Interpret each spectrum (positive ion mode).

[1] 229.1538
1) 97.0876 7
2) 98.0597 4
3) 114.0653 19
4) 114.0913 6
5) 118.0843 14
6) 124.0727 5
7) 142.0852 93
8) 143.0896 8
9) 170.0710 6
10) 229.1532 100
[M]+ of C11H21N2O3; best candidate, uncertain: Tmap, CC(C(=O)N1CCCC1C(=O)[O-])[N+](C)(C)C. This scan alone may not settle the call. Retention 0.3 min.
Annotated peaks: 98.0597 = C5H8NO+; 114.0913 = C6H12NO+; 118.0843 = C5H12NO2+; 142.0852 = C7H12NO2+; 229.1532 = precursor
Ranked candidates for C11H20N2O3 [M]+: Tmap, CC(C(=O)N1CCCC1C(=O)[O-])[N+](C)(C)C 0.63; none of these 0.37

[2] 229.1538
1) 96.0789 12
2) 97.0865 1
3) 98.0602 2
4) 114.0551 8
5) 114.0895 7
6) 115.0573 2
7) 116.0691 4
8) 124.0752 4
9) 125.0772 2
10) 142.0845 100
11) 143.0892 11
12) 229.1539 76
[M]+ of C11H21N2O3; best candidate, uncertain: Tmap, CC(C(=O)N1CCCC1C(=O)[O-])[N+](C)(C)C. Retention 0.3 min.
Annotated peaks: 114.0551 = C5H8NO2+; 114.0895 = C6H12NO+; 116.0691 = C5H10NO2+; 124.0752 = C7H10NO+; 142.0845 = C7H12NO2+; 229.1539 = precursor
Ranked candidates: Tmap, CC(C(=O)N1CCCC1C(=O)[O-])[N+](C)(C)C as [M]+ 0.69; C[N+](C)(C)CCC(=O)N1CCCC1C(=O)O as [M]+ (in silico) 0.03; none of these 0.28

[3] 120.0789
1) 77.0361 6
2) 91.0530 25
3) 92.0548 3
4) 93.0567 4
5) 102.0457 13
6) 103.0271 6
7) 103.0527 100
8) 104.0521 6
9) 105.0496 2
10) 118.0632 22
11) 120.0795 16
Losses from the precursor: NH3 to 103.0527. Low-mass fragments fit 91.0530 C7H7+. Commonly read as 91.0530 (benzyl or tropylium), though other structures fit. Retention 0.5 min.

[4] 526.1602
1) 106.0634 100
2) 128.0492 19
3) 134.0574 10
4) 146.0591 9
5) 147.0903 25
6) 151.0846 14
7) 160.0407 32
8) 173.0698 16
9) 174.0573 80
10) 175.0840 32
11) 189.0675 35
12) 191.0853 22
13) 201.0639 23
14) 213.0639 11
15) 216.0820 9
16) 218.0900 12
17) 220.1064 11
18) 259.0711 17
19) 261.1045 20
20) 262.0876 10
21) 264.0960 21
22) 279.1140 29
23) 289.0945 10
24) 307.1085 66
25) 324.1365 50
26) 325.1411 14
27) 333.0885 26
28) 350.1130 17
Low-mass fragments fit 147.0903 C9H11N2+, 128.0492 C9H6N+. Retention 2.8 min.

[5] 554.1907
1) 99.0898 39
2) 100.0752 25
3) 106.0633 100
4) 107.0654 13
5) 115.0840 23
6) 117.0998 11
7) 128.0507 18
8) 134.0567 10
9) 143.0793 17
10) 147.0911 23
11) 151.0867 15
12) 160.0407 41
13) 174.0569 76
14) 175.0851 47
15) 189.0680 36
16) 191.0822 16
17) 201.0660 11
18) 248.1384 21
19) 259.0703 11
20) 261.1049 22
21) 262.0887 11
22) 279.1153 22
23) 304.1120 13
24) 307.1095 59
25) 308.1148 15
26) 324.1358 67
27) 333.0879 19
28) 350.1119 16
Low-mass fragments fit 99.0898 C5H11N2+. Retention 2.9 min.

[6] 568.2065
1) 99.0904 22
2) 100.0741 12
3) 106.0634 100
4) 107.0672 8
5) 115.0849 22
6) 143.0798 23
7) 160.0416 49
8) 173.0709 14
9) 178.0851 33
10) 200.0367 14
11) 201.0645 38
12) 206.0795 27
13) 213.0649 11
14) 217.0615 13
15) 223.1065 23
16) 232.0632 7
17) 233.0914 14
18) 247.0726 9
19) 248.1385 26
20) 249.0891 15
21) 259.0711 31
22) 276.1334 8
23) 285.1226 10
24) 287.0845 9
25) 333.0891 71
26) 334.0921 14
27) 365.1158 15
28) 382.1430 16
Best ion formula, uncertain: C24H34N5O9S+. Retention 3.4 min.
Annotated peaks: 99.0904 = C5H11N2+; 100.0741 = C5H10NO+; 106.0634 = C7H8N+; 115.0849 = C5H11N2O+; 143.0798 = C6H11N2O2+; 160.0416 = C6H10NO2S+; 178.0851 = C10H12NO2+; 200.0367 = C8H10NO3S+; 206.0795 = C11H12NO3+; 217.0615 = C8H13N2O3S+; 223.1065 = C11H15N2O3+; 233.0914 = C12H13N2O3+; 248.1385 = C13H18N3O2+; 382.1430 = C22H24NO3S+

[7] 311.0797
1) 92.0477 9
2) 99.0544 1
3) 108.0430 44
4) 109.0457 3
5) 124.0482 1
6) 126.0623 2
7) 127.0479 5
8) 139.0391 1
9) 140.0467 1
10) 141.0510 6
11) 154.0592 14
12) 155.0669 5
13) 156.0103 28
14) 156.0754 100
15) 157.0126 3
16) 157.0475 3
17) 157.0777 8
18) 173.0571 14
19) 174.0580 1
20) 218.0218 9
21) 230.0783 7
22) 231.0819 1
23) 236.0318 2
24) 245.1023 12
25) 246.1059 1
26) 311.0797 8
[M+H]+ of C12H14N4O4S, probably Sulfadimethoxine, COc1cc(NS(=O)(=O)c2ccc(N)cc2)nc(OC)n1. Likely class: Benzene and substituted derivatives. Retention 3.8 min.
Annotated peaks: 92.0477 = C6H6N+; 108.0430 = C6H6NO+; 154.0592 = C6H8N3O2+; 156.0103 = C6H6NO2S+; 156.0754 = C6H10N3O2+; 173.0571 = C9H7N3O+•; 218.0218 = C6H8N3O4S+; 245.1023 = C12H13N4O2+; 311.0797 = precursor
Ranked candidates for C12H14N4O4S [M+H]+: Sulfadimethoxine, COc1cc(NS(=O)(=O)c2ccc(N)cc2)nc(OC)n1 0.78; sulphamoprine, COc1cc(OC)nc(NS(=O)(=O)c2ccc(N)cc2)n1 0.09; Sulfadoxine, COc1ncnc(NS(=O)(=O)c2ccc(N)cc2)c1OC 0.05; none of these 0.08

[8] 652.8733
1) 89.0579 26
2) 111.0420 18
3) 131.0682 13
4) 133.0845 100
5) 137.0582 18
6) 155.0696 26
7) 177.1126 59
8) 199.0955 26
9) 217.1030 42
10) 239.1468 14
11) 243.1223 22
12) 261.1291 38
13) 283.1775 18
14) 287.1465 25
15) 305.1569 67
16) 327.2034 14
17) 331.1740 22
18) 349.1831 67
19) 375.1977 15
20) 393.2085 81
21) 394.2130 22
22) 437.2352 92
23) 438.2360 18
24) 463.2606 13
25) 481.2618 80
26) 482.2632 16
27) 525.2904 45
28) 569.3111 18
Low-mass fragments fit 155.0696 C8H11O3+, 89.0579 C4H9O2+. Commonly read as 89.0579 (polyethylene glycol unit), though other structures fit. Retention 3.9 min.

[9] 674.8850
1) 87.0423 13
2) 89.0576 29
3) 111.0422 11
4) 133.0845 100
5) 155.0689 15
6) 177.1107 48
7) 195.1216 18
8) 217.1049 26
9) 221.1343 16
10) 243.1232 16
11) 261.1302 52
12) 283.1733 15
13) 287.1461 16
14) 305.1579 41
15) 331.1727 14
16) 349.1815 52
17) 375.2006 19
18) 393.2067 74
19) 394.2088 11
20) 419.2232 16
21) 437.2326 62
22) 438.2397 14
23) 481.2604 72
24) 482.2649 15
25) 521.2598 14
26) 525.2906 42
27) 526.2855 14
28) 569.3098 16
Low-mass fragments fit 87.0423 C4H7O2+. Retention 3.9 min.

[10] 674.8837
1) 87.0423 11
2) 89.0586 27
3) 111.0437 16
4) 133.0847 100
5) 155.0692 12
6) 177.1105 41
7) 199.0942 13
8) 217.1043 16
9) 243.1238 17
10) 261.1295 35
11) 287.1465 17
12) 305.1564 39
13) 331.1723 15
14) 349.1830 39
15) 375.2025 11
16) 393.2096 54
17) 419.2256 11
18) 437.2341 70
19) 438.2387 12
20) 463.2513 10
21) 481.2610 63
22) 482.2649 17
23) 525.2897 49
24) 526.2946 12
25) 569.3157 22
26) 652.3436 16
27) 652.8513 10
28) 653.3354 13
Low-mass fragments fit 111.0437 C6H7O2+, 89.0586 C4H9O2+, 87.0423 C4H7O2+. Commonly read as 89.0586 (polyethylene glycol unit), though other structures fit. Retention 4.0 min.

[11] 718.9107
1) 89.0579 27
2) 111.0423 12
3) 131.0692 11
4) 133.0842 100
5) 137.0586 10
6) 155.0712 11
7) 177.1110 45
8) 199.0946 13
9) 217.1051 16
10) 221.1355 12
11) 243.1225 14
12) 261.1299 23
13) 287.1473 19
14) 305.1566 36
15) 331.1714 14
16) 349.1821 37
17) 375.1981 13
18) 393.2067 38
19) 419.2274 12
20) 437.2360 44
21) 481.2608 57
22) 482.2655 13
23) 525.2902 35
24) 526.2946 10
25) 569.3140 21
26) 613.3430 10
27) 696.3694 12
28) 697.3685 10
Low-mass fragments fit 89.0579 C4H9O2+. Commonly read as 89.0579 (polyethylene glycol unit), though other structures fit. Retention 4.0 min.

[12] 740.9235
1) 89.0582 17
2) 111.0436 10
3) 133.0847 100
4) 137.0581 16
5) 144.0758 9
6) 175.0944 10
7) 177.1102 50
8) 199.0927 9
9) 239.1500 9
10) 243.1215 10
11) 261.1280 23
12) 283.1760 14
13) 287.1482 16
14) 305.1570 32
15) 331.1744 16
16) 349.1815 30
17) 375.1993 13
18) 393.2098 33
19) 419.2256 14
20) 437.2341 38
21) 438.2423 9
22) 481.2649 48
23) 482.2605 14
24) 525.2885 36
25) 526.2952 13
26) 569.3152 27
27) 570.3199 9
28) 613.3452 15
Low-mass fragments fit 111.0436 C6H7O2+, 89.0582 C4H9O2+. Commonly read as 89.0582 (polyethylene glycol unit), though other structures fit. Retention 4.0 min.

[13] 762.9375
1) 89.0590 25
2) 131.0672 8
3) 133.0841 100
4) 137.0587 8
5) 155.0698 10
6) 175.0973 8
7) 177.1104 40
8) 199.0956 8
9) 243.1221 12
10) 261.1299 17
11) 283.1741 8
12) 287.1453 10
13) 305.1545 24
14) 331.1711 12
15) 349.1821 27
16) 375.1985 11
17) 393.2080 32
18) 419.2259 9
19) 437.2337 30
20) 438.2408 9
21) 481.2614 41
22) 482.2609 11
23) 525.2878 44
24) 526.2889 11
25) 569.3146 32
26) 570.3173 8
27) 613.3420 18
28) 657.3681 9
Low-mass fragments fit 155.0698 C8H11O3+, 89.0590 C4H9O2+. Commonly read as 89.0590 (polyethylene glycol unit), though other structures fit. Retention 4.1 min.

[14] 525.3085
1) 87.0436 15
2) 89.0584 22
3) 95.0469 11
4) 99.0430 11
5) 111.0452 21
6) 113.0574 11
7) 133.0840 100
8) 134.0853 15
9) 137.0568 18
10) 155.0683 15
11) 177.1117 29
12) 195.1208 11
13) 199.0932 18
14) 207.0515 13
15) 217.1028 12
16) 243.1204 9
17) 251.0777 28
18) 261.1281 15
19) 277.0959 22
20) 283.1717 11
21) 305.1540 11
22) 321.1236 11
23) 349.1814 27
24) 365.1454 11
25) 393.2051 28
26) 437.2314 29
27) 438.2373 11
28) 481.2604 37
Low-mass fragments fit 89.0584 C4H9O2+, 87.0436 C4H7O2+. Commonly read as 89.0584 (polyethylene glycol unit), though other structures fit. Retention 4.1 min.

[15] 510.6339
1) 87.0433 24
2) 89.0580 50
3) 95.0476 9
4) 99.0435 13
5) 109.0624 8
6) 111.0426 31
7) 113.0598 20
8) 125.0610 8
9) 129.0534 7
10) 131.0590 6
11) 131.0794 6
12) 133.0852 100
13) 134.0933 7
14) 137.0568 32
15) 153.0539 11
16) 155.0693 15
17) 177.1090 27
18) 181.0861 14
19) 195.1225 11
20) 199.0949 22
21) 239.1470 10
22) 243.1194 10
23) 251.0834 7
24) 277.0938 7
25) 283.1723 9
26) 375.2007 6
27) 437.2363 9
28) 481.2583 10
Low-mass fragments fit 153.0539 C8H9O3+, 133.0852 C6H13O3+, 131.0794 C5H11N2O2+, 131.0590 C8H7N2+, 113.0598 C6H9O2+, 89.0580 C4H9O2+, 87.0433 C4H7O2+. Commonly read as 133.0852 (polyethylene glycol unit), 89.0580 (polyethylene glycol unit), though other structures fit. Retention 4.1 min.

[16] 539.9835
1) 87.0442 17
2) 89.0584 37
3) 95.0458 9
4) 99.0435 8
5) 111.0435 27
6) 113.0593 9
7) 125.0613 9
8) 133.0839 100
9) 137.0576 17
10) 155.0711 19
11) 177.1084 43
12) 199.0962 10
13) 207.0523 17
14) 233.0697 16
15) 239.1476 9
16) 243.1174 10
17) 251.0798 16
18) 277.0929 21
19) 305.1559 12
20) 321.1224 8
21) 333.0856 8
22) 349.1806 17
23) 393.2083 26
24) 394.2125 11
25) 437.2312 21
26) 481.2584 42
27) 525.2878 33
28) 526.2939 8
Low-mass fragments fit 113.0593 C6H9O2+, 89.0584 C4H9O2+, 87.0442 C4H7O2+. Commonly read as 89.0584 (polyethylene glycol unit), though other structures fit. Retention 4.1 min.

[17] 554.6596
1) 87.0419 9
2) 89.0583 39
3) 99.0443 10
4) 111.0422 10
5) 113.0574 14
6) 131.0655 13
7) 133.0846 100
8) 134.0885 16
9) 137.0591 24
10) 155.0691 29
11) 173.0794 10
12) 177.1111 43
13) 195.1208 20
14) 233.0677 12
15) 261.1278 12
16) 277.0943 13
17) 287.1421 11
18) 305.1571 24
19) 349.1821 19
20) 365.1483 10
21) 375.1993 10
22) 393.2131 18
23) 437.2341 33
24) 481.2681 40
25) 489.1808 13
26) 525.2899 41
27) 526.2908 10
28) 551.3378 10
Low-mass fragments fit 99.0443 C5H7O2+, 89.0583 C4H9O2+. Commonly read as 89.0583 (polyethylene glycol unit), though other structures fit. Retention 4.2 min.

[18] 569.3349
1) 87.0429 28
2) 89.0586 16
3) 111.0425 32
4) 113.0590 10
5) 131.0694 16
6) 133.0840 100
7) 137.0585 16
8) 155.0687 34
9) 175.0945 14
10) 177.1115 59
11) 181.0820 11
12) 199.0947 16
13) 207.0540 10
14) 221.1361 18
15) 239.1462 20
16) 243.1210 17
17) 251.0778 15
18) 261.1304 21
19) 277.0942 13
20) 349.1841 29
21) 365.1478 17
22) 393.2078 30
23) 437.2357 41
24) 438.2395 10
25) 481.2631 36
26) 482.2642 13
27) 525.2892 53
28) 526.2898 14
Low-mass fragments fit 89.0586 C4H9O2+, 87.0429 C4H7O2+. Commonly read as 89.0586 (polyethylene glycol unit), though other structures fit. Retention 4.2 min.

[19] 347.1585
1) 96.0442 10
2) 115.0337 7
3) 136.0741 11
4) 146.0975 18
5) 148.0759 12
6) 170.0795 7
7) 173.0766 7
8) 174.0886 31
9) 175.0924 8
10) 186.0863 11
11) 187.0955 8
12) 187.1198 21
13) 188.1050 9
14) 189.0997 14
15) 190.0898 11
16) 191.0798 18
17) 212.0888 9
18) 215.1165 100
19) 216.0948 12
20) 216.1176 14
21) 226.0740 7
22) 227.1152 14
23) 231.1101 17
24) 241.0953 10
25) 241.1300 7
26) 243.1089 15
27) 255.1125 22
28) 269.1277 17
Best ion formula, uncertain: C18H23N2O5+. Retention 4.3 min.
Annotated peaks: 96.0442 = C5H6NO+; 136.0741 = C8H10NO+; 170.0795 = C8H12NO3+; 187.0955 = C9H15O4+; 188.1050 = C12H14NO+; 189.0997 = C11H13N2O+; 191.0798 = C10H11N2O2+; 212.0888 = C10H14NO4+; 215.1165 = C13H15N2O+; 227.1152 = C14H15N2O+; 231.1101 = C13H15N2O2+; 241.0953 = C14H13N2O2+; 241.1300 = C15H17N2O+; 243.1089 = C11H17NO5+•; 255.1125 = C15H15N2O2+; 269.1277 = C16H17N2O2+

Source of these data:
Source: Homo sapiens
Mass spectrometer: maXis
Material: plasma
Project: S aureus infection biomarkers
